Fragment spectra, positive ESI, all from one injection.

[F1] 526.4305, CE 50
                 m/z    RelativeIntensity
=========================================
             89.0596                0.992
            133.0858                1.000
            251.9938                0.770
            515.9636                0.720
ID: Best ion formula, uncertain: C27H60NO8+. This scan alone may not settle the call. Estimated probability 0.70. Observed at 1163 s.

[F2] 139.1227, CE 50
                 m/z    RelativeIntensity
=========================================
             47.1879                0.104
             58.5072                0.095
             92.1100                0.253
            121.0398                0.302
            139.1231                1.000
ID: Ion formula C8H15N2+; adduct and structure open. This scan alone may not settle the call. Observed at 1163 s.

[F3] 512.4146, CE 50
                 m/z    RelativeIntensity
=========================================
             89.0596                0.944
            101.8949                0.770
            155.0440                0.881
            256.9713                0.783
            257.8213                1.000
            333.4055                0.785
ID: Best ion formula, uncertain: C26H58NO8+. This scan alone may not settle the call. Some main peaks are unassigned, so the spectrum may be mixed. Observed at 1163 s.

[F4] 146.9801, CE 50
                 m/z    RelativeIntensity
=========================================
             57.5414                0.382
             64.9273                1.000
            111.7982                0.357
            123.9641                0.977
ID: Likely inorganic or metal-containing ion. Estimated probability 0.80. Observed at 1163 s.

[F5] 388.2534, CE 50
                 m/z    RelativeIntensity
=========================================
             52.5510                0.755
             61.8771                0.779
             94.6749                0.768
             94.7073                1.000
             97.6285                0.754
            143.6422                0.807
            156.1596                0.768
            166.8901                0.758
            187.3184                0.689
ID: Best ion formula, uncertain: C16H38NO9+. This scan alone may not settle the call. Some main peaks are unassigned, so the spectrum may be mixed. Observed at 1164 s.

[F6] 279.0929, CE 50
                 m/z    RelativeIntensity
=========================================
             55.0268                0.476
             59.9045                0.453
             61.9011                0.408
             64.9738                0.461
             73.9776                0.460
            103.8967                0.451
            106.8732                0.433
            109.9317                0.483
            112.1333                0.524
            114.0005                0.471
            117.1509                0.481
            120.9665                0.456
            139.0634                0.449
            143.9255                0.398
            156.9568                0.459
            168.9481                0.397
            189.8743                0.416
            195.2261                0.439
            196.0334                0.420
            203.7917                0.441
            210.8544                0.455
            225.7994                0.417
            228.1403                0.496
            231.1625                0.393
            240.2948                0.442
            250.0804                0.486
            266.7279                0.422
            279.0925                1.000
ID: Best ion formula, uncertain: C18H16OP+. This scan alone may not settle the call. Some main peaks are unassigned, so the spectrum may be mixed. Observed at 1164 s.

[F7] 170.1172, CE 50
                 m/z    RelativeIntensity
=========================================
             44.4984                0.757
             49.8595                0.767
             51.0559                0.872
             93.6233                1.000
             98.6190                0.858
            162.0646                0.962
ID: Ion formula C9H16NO2+; adduct and structure open. This scan alone may not settle the call. Some main peaks are unassigned, so the spectrum may be mixed. Observed at 1165 s.

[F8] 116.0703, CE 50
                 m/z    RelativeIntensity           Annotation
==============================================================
             44.0493                0.102 C2H6N+ (loss of C3H4O2)
             70.0650                1.000 C4H8N+ (loss of CH2O2)
             72.0809                0.153 C4H10N+ (loss of CO2)
            116.0707                0.285 C5H10NO2+ precursor
ID: C5H10NO2+; most likely C5H9NO2 as [M+H]+. No structure assigned. Estimated probability 0.86. Observed at 1165 s.
Structure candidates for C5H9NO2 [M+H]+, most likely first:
- Proline, O=C(O)C1CCCN1: 36%
- none of these: 64%

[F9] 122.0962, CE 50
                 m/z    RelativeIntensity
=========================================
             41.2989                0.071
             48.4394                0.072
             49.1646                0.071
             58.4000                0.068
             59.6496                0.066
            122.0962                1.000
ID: Best ion formula, uncertain: C8H12N+. This ion alone may not settle the call. Observed at 1165 s.

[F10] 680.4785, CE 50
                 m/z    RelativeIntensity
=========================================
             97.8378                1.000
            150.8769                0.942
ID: Best ion formula, uncertain: C42H67NO4P+. This ion alone may not settle the call. Some main peaks are unassigned, so the spectrum may be mixed. Observed at 1165 s.

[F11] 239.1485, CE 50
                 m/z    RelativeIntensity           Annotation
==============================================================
             61.0010                0.113
             75.9603                0.124
             89.0595                1.000            C4H9O2+
            133.0856                0.236           C6H13O3+
            186.2121                0.122
            228.0942                0.144
ID: [M+H]+ of C10H22O6; best candidate, uncertain: pentaethylene glycol, OCCOCCOCCOCCOCCO. Estimated probability 0.57. Observed at 1166 s.
Structure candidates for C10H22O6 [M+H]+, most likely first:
- pentaethylene glycol, OCCOCCOCCOCCOCCO: 57%
- none of these: 43%

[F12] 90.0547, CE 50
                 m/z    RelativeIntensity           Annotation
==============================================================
             44.0494                1.000 C2H6N+ (loss of CH2O2)
             72.0808                0.207
             90.0549                0.129 C3H8NO2+ precursor
ID: [M+H]+ of C3H7NO2; best candidate, uncertain: Alanine, CC(N)C(=O)O. Estimated probability 0.51. Observed at 1166 s.
Structure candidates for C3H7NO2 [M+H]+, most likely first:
- Alanine, CC(N)C(=O)O: 51%
- Sarcosine, CNCC(=O)O: 13%
- none of these: 36%

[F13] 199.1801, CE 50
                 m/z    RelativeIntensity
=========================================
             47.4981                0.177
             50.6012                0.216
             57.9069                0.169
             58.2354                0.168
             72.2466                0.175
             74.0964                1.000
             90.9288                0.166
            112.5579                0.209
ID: Ion formula C11H23N2O+; adduct and structure open. Some main peaks are unassigned, so the spectrum may be mixed. Observed at 1166 s.

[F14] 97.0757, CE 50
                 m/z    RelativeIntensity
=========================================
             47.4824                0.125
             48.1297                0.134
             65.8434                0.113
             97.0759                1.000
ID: Ion formula C5H9N2+; adduct and structure open. This scan alone may not settle the call. Observed at 1166 s.

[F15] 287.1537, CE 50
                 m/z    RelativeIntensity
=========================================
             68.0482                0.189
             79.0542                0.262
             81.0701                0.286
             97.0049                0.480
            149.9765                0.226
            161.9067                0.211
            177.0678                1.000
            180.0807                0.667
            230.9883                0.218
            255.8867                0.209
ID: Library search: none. No confident formula. Low-mass fragments fit 81.0701 C6H9+, 79.0542 C6H7+. The spectrum may be mixed. Observed at 1166 s.

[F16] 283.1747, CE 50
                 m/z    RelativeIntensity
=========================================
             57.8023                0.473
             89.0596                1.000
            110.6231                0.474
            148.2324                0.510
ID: Ion formula C12H27O7+; adduct and structure open. This scan alone may not settle the call. Some main peaks are unassigned, so the spectrum may be mixed. Observed at 1166 s.

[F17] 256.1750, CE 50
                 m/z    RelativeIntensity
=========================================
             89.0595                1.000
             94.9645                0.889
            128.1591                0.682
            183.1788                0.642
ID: Ion formula C10H26NO6+; adduct and structure open. This ion alone may not settle the call. Observed at 1167 s.

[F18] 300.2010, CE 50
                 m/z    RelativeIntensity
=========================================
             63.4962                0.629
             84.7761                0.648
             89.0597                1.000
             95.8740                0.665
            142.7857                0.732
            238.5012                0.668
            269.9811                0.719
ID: Ion formula C12H30NO7+; adduct and structure open. This ion alone may not settle the call. Some main peaks are unassigned, so the spectrum may be mixed. Observed at 1167 s.

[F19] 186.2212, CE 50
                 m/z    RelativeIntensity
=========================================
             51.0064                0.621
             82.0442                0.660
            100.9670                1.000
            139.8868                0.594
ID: Ion formula C12H28N+; adduct and structure open. Some main peaks are unassigned, so the spectrum may be mixed. The spectrum may be mixed. Observed at 1167 s.

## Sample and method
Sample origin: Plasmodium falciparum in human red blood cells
Instrument: Thermo Orbitrap Exploris 240
Sample: strain: PfD7-GFP; time: 12 h; treatment: vehicle (DMSO); material: red blood cells; health: infected; chromatography: HILIC; Atlantis Premier BEH Z-HILIC (100 x 2.1mm, 1.7um)
Dataset: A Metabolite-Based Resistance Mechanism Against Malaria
